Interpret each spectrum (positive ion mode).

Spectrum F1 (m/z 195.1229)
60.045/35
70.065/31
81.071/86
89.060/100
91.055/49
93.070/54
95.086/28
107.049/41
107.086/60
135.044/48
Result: Low-mass fragments fit 89.060 C4H9O2+, 70.065 C4H8N+, 60.045 C2H6NO+. Commonly read as 89.060 (polyethylene glycol unit), 70.065 (proline immonium), though other structures fit. It comes off at 29.7 min.

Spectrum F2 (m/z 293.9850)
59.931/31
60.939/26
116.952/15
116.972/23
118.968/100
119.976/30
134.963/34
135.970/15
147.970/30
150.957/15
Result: Reads as inorganic or metal-containing ion. It comes off at 29.7 min.

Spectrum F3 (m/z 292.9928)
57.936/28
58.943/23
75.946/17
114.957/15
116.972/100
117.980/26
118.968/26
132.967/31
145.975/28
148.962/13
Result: Reads as inorganic or metal-containing ion. It comes off at 29.7 min.

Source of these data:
Instrument: Thermo-Fisher Q-Orbitrap MS/MS
Study design: Non-targeted UHPLC-Q-Exactive screening of pyrrolizidine alkaloids in Chinese medicinal plants. Runs are plant extracts.
Preparation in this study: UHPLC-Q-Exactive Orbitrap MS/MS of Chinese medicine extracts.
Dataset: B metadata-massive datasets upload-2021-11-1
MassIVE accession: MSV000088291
